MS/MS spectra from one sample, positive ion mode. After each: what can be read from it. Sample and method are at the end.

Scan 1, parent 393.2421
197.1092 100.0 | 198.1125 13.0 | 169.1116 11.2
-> Ranked ion formulas (unconfirmed): C21H34ClN4O+ (48% of fragment height). Elutes at 1.8 min.

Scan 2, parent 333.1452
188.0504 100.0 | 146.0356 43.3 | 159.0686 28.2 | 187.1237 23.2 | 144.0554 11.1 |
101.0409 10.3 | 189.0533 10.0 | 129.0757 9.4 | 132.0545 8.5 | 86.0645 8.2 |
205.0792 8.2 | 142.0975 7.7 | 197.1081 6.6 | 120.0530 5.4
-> By mass alone: 144.0554 C8H6N3+, 142.0975 C6H12N3O+. Elutes at 1.9 min.

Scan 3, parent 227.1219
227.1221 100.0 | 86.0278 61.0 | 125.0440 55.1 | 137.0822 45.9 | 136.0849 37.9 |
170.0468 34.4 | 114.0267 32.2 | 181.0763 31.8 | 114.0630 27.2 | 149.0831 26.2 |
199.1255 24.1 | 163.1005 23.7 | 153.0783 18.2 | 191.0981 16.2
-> Neutral losses: CO to 199.1255. Elutes at 2.1 min.

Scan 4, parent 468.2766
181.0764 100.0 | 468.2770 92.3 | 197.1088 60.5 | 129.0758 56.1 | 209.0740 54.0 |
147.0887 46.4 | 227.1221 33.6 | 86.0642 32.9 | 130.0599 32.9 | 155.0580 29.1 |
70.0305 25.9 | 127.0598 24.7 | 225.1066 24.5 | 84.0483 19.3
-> Not annotated. Elutes at 2.1 min.

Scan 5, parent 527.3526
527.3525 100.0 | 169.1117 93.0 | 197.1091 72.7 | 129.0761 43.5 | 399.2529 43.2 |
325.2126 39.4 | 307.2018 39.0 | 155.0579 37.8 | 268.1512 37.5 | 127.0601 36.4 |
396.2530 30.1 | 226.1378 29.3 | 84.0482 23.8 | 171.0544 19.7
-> No annotation. Elutes at 2.2 min.

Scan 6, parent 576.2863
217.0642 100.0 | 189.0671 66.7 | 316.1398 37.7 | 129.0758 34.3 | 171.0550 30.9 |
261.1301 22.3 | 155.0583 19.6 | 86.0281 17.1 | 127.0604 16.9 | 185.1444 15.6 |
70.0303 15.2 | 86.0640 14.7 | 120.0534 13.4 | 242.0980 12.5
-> Unassigned. Elutes at 2.2 min.

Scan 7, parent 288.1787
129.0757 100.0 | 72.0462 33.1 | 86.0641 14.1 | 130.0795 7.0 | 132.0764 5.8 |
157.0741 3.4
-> Likely magnesium adduct ion: MgC13H28O5+. (p = 0.64). Elutes at 2.2 min.

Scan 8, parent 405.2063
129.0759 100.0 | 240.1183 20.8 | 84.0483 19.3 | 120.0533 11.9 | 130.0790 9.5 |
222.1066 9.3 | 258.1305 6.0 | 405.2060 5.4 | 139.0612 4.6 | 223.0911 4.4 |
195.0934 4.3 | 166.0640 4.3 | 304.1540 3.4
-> Likely magnesium adduct ion: MgC14H34N2O8Na+. (p = 0.58). Elutes at 2.2 min.

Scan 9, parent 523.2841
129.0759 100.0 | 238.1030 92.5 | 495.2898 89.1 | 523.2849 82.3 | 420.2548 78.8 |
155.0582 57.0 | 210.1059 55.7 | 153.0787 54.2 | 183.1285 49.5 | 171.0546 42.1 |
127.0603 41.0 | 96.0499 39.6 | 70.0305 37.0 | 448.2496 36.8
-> No confident match or formula. Elutes at 2.3 min.

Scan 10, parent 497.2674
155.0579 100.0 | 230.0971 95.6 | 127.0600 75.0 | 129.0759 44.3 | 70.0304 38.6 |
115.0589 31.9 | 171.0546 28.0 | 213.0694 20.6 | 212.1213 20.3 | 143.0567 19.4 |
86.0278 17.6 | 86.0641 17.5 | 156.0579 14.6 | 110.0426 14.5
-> Unassigned. Elutes at 2.3 min.

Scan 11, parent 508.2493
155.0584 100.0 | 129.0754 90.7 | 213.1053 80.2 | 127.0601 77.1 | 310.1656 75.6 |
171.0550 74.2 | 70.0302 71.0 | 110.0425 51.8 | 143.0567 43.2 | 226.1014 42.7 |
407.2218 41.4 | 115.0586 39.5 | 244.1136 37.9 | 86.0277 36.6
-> Unassigned. Elutes at 2.3 min.

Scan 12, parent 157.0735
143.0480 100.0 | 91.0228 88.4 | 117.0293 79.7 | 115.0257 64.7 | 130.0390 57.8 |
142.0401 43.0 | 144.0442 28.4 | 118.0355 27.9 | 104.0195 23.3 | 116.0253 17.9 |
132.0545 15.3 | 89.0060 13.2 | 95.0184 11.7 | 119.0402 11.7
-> Neutral losses: C3H6 to 115.0257. Elutes at 2.3 min.

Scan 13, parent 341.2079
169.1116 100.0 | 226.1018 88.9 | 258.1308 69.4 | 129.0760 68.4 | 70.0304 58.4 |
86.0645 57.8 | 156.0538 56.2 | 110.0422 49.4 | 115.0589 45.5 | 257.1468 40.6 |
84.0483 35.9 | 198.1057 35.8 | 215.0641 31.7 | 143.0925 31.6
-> By mass alone: 143.0925 C5H11N4O+. Elutes at 2.4 min.

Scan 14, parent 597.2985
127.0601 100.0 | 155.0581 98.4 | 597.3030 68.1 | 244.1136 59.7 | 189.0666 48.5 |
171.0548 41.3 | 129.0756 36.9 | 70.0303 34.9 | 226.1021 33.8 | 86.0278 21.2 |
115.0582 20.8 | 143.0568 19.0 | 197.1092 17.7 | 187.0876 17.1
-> Unknown. Elutes at 2.4 min.

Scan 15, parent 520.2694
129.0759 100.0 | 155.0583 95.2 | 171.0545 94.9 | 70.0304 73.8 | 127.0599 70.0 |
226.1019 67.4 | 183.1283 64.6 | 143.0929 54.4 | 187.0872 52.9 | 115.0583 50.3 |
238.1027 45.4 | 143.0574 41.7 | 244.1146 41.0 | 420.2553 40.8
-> By mass alone: 143.0929 C5H11N4O+. Elutes at 2.4 min.

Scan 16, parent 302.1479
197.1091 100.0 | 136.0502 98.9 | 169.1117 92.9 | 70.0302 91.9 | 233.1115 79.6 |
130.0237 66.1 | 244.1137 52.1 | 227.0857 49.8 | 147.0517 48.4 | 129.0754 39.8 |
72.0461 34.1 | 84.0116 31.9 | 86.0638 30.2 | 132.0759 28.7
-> Unknown. Elutes at 2.4 min.

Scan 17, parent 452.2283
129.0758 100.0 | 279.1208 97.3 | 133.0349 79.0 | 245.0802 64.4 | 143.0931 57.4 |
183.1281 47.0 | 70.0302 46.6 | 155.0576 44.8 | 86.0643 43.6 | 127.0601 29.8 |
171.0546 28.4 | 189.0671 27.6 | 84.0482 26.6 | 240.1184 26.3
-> By mass alone: 143.0931 C5H11N4O+. Elutes at 2.4 min.

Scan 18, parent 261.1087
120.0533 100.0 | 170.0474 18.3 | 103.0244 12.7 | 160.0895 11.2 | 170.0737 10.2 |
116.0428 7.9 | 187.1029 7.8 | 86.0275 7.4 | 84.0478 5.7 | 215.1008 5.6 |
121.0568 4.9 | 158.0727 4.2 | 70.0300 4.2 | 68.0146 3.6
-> Ranked ion formulas (unconfirmed): C10H17N2O6+ (28% of fragment height). Elutes at 2.5 min.

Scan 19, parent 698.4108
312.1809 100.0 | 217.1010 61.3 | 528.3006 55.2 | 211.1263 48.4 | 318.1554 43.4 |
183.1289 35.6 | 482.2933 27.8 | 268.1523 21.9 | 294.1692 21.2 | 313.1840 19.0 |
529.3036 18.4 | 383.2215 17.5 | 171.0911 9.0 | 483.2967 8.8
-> By mass alone: 171.0911 C11H11N2+. Elutes at 2.6 min.

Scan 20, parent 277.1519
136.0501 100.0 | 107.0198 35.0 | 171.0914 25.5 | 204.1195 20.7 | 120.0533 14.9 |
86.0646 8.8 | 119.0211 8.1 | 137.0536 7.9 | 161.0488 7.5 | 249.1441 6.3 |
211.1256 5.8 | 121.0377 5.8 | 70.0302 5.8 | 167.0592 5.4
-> Unassigned. Elutes at 2.6 min.

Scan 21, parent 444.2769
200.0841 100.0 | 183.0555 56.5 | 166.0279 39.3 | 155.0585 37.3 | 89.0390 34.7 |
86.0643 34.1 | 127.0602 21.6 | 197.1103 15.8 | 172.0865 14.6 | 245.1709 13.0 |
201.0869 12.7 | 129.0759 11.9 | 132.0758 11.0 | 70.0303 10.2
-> By mass alone: 172.0865 C10H10N3+, 89.0390 C7H5+. Elutes at 2.7 min.

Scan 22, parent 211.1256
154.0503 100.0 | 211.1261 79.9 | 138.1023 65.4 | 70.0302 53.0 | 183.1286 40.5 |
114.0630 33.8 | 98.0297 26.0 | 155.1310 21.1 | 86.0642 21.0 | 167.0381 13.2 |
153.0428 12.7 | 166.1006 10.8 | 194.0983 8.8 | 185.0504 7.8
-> Unknown. Elutes at 2.7 min.

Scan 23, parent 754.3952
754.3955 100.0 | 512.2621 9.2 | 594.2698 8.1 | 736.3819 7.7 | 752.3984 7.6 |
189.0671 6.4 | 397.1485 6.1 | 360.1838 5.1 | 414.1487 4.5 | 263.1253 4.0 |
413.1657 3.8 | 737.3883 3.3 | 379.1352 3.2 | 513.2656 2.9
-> Neutral losses: H2O to 736.3819. Elutes at 3.9 min.

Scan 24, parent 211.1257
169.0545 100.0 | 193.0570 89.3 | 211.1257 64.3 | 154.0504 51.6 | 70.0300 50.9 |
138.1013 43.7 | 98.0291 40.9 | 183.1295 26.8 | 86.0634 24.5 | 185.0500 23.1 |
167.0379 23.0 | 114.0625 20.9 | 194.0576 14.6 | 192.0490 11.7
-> Neutral losses: CO to 183.1295. Elutes at 4.0 min.

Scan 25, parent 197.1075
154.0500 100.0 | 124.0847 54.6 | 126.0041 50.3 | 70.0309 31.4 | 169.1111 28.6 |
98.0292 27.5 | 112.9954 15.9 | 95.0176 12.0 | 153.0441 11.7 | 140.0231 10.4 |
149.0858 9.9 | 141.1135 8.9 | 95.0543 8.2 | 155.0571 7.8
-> Neutral losses: CO to 169.1111. Elutes at 4.0 min.

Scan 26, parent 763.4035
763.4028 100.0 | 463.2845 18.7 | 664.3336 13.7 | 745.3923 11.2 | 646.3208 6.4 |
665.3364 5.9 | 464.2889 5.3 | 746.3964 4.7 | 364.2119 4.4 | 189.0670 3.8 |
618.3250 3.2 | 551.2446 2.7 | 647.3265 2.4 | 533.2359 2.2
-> Neutral losses: H2O to 745.3923. Elutes at 4.0 min.

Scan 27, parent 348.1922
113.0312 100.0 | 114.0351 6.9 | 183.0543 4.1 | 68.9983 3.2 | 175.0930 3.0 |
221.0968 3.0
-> Ion formula probably C18H26N3O4+. Another ion of the same compound would help confirm this. Much of the strong signal is not assigned to this ion. Elutes at 4.2 min.

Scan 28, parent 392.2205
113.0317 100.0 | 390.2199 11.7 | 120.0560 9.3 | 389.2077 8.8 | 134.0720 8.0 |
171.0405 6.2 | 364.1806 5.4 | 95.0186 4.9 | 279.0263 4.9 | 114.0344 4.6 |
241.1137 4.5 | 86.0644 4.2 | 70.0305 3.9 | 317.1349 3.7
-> By mass alone: 171.0405 C6H7N2O4+. Elutes at 4.2 min.

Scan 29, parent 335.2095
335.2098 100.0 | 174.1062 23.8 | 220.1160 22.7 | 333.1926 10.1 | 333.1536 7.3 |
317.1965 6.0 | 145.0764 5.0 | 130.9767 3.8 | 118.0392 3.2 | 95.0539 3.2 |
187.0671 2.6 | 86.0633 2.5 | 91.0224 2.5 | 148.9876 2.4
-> By mass alone: 145.0764 C9H9N2+. Elutes at 4.3 min.

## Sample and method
Source: Staphylococcus sp.
Acquired on: impact HD
Preparation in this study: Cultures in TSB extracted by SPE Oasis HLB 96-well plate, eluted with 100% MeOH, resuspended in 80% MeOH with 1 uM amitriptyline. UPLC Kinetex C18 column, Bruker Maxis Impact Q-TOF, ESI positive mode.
Medium: TSB
Material: culture extract of skin isolate
Setting: human skin isolate
Extract: SPE HLB, 100% MeOH elution
Project: Human Skin Microbiome Isolates
